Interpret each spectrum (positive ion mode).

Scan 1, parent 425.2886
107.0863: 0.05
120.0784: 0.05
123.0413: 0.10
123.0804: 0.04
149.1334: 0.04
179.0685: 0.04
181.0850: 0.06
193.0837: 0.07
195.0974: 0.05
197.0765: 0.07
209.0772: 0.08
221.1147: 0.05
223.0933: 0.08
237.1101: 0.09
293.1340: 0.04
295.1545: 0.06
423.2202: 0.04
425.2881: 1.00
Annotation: Best ion formula, uncertain: C22H42NaO6+. This ion alone may not settle the call. Confidence 0.53. Elutes at 515 s.
Annotated peaks: m/z 425.2881 precursor; m/z 237.1101 C11H18NaO4+; m/z 223.0933 C10H16NaO4+; m/z 221.1147 C11H18NaO3+; m/z 209.0772 C9H14NaO4+; m/z 193.0837 C9H14NaO3+; m/z 181.0850 C10H13O3+; m/z 179.0685 C8H12NaO3+; m/z 123.0804 C8H11O+; m/z 107.0863 C8H11+

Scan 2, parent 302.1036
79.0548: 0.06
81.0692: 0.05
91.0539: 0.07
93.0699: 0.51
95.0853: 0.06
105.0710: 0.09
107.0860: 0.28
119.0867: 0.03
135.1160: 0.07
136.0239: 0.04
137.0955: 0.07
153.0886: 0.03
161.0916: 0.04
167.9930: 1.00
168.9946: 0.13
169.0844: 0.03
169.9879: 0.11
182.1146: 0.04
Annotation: Best ion formula, uncertain: C17H20NS2+. Confidence 0.58. Elutes at 522 s.
Annotated peaks: m/z 167.9930 C7H6NS2+; m/z 135.1160 C10H15+; m/z 107.0860 C8H11+; m/z 95.0853 C7H11+; m/z 93.0699 C7H9+; m/z 91.0539 C7H7+; m/z 81.0692 C6H9+; m/z 79.0548 C6H7+

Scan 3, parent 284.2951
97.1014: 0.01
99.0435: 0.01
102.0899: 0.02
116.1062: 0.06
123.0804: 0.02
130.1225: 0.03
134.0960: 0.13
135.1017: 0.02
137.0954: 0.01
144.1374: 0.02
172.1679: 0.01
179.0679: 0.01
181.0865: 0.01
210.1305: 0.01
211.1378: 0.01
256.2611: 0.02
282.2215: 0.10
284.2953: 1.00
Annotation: Best ion formula, uncertain: C18H38NO+. Elutes at 525 s.

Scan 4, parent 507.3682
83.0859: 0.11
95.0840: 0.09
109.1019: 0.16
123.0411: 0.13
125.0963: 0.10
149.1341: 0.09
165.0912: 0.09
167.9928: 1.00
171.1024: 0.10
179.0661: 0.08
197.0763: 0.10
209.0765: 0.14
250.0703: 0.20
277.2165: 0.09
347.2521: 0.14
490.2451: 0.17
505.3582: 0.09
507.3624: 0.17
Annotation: Best ion formula, uncertain: C30H51O6+. Much of the strong signal is not assigned to this ion. Elutes at 527 s.

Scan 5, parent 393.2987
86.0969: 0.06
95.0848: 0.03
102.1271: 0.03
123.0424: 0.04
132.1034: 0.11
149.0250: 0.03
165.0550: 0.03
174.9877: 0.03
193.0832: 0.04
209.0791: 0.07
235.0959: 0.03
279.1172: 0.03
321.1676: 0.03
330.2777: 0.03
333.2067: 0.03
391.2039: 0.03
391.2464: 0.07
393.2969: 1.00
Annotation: Small ions: 102.1271 C6H16N+, 95.0848 C7H11+, 86.0969 C5H12N+. Commonly read as 86.0969 (leucine or isoleucine immonium), though other structures fit. Elutes at 534 s.

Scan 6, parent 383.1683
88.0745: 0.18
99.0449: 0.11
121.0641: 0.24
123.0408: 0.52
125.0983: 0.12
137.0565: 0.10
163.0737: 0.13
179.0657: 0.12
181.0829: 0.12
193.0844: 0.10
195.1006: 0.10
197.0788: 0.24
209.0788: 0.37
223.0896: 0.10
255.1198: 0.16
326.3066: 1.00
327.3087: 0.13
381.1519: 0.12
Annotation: Unassigned. Elutes at 535 s.

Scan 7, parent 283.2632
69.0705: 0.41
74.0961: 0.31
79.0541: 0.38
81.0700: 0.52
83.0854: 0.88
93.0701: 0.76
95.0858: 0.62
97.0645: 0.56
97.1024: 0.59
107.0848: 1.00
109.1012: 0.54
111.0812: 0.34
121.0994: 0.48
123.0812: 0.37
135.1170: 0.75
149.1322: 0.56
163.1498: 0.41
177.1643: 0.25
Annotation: Ion C18H35O2+, likely [M+H]+ of C18H34O2; structure open. Confidence 0.83. Elutes at 536 s.
Annotated peaks: m/z 149.1322 C11H17+; m/z 135.1170 C10H15+; m/z 123.0812 C8H11O+; m/z 111.0812 C7H11O+; m/z 109.1012 C8H13+; m/z 107.0848 C8H11+; m/z 97.0645 C6H9O+; m/z 95.0858 C7H11+; m/z 93.0701 C7H9+; m/z 83.0854 C6H11+; m/z 81.0700 C6H9+; m/z 79.0541 C6H7+; m/z 69.0705 C5H9+

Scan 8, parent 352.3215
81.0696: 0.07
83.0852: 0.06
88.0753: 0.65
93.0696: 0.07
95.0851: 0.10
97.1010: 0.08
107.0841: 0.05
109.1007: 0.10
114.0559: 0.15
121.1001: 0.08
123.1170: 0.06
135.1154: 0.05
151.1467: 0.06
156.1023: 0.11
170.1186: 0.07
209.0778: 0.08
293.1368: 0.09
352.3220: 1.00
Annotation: Tentatively 1-morpholin-4-yloctadec-9-en-1-one, CCCCCCCCC=CCCCCCCCC(=O)N1CCOCC1 or a related isomer (C22H41NO2, [M+H]+). Confidence 0.69. Elutes at 543 s.
Annotated peaks: m/z 352.3220 precursor; m/z 156.1023 C8H14NO2+; m/z 123.1170 C9H15+; m/z 121.1001 C9H13+; m/z 109.1007 C8H13+; m/z 97.1010 C7H13+; m/z 95.0851 C7H11+; m/z 93.0696 C7H9+; m/z 88.0753 C4H10NO+; m/z 83.0852 C6H11+; m/z 81.0696 C6H9+
Chance of each structure for C22H41NO2 [M+H]+: 0.69 1-morpholin-4-yloctadec-9-en-1-one, CCCCCCCCC=CCCCCCCCC(=O)N1CCOCC1; 0.31 other

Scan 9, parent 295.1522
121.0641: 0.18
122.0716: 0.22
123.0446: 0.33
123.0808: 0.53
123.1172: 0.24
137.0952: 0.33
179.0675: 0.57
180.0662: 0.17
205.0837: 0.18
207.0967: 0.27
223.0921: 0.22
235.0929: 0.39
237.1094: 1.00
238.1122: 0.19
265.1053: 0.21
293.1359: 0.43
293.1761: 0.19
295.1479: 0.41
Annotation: Best ion formula, uncertain: C14H24NaO5+. This scan alone may not settle the call. Confidence 0.74. Elutes at 548 s.
Annotated peaks: m/z 295.1479 precursor; m/z 237.1094 C11H18NaO4+ loss of C3H6O; m/z 235.0929 C11H16NaO4+ loss of C3H8O; m/z 205.0837 C10H14NaO3+ loss of C4H10O2; m/z 179.0675 C8H12NaO3+; m/z 137.0952 C9H13O+; m/z 123.1172 C9H15+; m/z 123.0808 C8H11O+; m/z 122.0716 C8H10O+•; m/z 121.0641 C8H9O+
Chance of each structure for C14H24O5 [M+Na]+: 0.10 1,2-bis[(4S)-2,2-dimethyl-1,3-dioxolan-4-yl]but-3-en-2-ol, C=CC(O)(CC1COC(C)(C)O1)C1COC(C)(C)O1; 0.90 other

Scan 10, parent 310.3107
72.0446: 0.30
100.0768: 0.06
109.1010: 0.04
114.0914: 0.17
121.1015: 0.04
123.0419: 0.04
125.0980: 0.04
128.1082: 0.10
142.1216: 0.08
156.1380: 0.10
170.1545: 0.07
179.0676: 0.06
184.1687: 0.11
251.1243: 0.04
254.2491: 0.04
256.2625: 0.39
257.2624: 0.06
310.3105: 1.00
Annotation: Ion C20H40NO+, likely [M+H]+ of C20H39NO; structure open. Confidence 0.81. Elutes at 552 s.
Annotated peaks: m/z 310.3105 precursor; m/z 256.2625 C16H34NO+ loss of C4H6; m/z 184.1687 C11H22NO+; m/z 170.1545 C10H20NO+; m/z 156.1380 C9H18NO+; m/z 142.1216 C8H16NO+; m/z 121.1015 C9H13+; m/z 114.0914 C6H12NO+; m/z 109.1010 C8H13+; m/z 72.0446 C3H6NO+
Chance of each structure for C20H41NO2 [M+H-H2O]+: 0.09 (2-amino-2-methylpropyl) hexadecanoate, CCCCCCCCCCCCCCCC(=O)OCC(C)(C)N; 0.91 other

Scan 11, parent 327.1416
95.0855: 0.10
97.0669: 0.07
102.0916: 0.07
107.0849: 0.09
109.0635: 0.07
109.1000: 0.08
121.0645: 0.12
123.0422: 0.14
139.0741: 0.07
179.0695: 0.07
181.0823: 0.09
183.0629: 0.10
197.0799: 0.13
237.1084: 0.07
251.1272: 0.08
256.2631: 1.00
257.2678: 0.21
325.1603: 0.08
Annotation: Best ion formula, uncertain: C14H24NaO7+. This spectrum alone may not be enough to confirm it. Elutes at 564 s.

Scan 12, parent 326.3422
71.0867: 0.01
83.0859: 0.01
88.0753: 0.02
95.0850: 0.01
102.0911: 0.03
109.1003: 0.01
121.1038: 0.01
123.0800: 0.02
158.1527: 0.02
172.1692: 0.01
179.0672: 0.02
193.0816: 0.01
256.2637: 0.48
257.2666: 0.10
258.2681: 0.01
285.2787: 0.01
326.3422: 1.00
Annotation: Ion C21H44NO+, likely [M+H]+ of C21H43NO; structure open. Likely class: Fatty Acyls. Confidence 0.96. Elutes at 566 s.
Annotated peaks: m/z 326.3422 precursor; m/z 256.2637 C16H34NO+ loss of C5H10; m/z 158.1527 C9H20NO+; m/z 102.0911 C5H12NO+
Chance of each structure for C21H43NO [M+H]+: 0.16 amylamine-C16:0, CCCCCCCCCCCCCCCC(=O)NCCCCC; 0.10 N-(3-methylbutyl)hexadecanamide, CCCCCCCCCCCCCCCC(=O)NCCC(C)C; 0.06 CCCCCCCCCCCCCCCC(=O)NCC(C)CC (in silico); 0.68 other

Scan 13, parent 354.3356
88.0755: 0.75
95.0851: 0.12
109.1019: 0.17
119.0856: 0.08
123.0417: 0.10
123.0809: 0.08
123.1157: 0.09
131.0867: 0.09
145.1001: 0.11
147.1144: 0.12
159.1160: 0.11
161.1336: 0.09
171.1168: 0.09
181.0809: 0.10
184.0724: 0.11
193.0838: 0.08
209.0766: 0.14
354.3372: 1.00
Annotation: Ion C22H44NO2+, likely [M+H]+ of C22H43NO2; structure open. This scan alone may not settle the call. Confidence 0.83. Elutes at 569 s.
Annotated peaks: m/z 354.3372 precursor; m/z 159.1160 C12H15+; m/z 145.1001 C11H13+; m/z 123.1157 C9H15+; m/z 123.0809 C8H11O+; m/z 119.0856 C9H11+; m/z 109.1019 C8H13+; m/z 95.0851 C7H11+; m/z 88.0755 C4H10NO+
Chance of each structure for C22H43NO2 [M+H]+: 0.24 1-morpholin-4-yloctadecan-1-one, CCCCCCCCCCCCCCCCCC(=O)N1CCOCC1; 0.76 other

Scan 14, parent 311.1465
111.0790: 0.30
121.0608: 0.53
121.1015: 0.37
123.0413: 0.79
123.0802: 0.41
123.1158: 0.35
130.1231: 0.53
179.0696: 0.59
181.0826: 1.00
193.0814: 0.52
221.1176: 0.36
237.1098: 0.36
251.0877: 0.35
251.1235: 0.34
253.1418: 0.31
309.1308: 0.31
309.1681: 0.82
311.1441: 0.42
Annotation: Best ion formula, uncertain: C14H24NaO6+. This scan alone may not settle the call. Elutes at 569 s.

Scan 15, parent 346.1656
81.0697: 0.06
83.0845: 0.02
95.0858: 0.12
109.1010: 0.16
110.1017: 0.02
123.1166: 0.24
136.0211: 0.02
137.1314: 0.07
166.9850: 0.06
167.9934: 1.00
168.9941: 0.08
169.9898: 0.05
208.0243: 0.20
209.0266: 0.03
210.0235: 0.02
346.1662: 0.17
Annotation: Best ion formula, uncertain: C19H24NO5+. This spectrum alone may not be enough to confirm it. Confidence 0.74. Elutes at 576 s.
Annotated peaks: m/z 346.1662 precursor; m/z 208.0243 C9H6NO5+; m/z 137.1314 C10H17+; m/z 123.1166 C9H15+; m/z 109.1010 C8H13+; m/z 95.0858 C7H11+; m/z 81.0697 C6H9+

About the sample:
Source given for the study: food metagenome
Instrument: maXis
Study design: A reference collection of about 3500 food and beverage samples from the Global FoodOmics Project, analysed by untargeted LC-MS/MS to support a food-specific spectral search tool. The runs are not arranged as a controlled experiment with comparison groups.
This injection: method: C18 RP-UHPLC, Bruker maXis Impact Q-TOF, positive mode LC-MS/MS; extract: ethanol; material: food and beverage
Title: Global Foodomics dataset 3500
Accession: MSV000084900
